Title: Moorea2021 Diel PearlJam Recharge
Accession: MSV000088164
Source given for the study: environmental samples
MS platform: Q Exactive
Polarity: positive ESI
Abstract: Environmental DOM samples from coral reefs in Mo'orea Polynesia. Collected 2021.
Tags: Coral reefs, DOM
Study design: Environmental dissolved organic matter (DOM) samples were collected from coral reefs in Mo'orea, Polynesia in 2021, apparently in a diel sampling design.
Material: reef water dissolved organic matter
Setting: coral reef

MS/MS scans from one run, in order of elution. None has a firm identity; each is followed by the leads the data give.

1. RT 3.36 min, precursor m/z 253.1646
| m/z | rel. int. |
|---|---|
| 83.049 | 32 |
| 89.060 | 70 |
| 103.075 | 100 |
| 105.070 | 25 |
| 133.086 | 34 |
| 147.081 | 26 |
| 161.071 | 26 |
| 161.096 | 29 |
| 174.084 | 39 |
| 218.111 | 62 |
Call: Tentatively 2,5,8,11,14-Pentaoxahexadecan-16-ol, COCCOCCOCCOCCOCCO or a related isomer (C11H24O6, [M+H]+). Estimated probability 0.68.
Structure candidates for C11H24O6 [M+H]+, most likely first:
2,5,8,11,14-Pentaoxahexadecan-16-ol, COCCOCCOCCOCCOCCO 27%
something else 73%

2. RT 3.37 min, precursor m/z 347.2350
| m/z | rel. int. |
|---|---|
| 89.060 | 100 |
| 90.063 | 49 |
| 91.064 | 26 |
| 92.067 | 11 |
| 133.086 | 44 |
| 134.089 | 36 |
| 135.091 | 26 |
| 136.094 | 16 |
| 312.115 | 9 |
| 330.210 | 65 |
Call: Low-mass fragments fit 133.086 C6H13O3+, 89.060 C4H9O2+. Possible markers: 133.086 (polyethylene glycol unit), 89.060 (polyethylene glycol unit).

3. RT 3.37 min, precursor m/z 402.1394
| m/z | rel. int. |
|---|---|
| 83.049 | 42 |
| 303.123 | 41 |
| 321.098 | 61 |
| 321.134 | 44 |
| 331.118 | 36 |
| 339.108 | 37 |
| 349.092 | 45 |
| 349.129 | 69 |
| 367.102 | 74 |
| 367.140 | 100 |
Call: Mass differences fit H2O + NH3 to 367.102. C17H24NO10+; most likely C17H20O10 as [M+NH4]+. No structure assigned. Estimated probability 0.95.

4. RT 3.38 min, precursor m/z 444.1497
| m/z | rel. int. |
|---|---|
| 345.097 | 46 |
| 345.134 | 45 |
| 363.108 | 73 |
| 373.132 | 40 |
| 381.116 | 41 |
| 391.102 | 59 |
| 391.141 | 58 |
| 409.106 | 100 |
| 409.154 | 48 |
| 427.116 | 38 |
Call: C19H26NO11+; most likely C19H22O11 as [M+NH4]+. No structure assigned. Estimated probability 0.97.

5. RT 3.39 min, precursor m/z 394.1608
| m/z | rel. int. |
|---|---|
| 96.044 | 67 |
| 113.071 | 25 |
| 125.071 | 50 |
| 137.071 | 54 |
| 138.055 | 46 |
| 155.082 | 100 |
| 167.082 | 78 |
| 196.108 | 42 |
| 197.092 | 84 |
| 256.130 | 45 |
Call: Peaks explained: 197.092 C9H13N2O3+, 155.082 C7H11N2O2+. Best ion formula, uncertain: C18H24N3O7+. Estimated probability 0.60.

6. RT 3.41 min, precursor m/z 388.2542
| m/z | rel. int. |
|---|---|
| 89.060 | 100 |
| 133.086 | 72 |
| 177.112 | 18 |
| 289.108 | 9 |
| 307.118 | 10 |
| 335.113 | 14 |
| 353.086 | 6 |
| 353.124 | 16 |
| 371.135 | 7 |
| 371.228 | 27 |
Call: Mass differences fit NH3 to 371.228. Likely Octaethylene glycol, OCCOCCOCCOCCOCCOCCOCCOCCO (C16H34O9, [M+NH4]+). Likely class: Organooxygen compounds. Estimated probability 0.86.
Structure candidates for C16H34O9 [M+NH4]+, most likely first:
Octaethylene glycol, OCCOCCOCCOCCOCCOCCOCCOCCO 86%
something else 14%

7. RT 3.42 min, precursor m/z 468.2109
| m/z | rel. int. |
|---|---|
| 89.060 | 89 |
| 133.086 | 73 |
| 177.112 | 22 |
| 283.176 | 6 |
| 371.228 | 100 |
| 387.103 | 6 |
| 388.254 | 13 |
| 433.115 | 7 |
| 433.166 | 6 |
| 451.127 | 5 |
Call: Mass differences fit SO3 to 388.254. Main product ions: 371.228 C16H35O9+, 133.086 C6H13O3+, 89.060 C4H9O2+. [M+NH4]+ of C16H34O12S; best candidate, uncertain: O=S(=O)(O)OCCOCCOCCOCCOCCOCCOCCOCCO. Likely class: Organic sulfuric acids and derivatives. Estimated probability 0.63.
Structure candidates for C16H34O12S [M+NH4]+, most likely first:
O=S(=O)(O)OCCOCCOCCOCCOCCOCCOCCOCCO 63%
something else 37%

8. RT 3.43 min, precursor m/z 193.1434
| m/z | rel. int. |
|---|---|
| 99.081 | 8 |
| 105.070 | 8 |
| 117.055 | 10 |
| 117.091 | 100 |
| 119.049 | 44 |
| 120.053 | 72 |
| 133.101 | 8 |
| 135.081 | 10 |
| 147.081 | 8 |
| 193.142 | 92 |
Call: Assigned ions: 117.091 C6H13O2+, 105.070 C8H9+, 99.081 C6H11O+. C9H21O4+; most likely C9H20O4 as [M+H]+. No structure assigned.
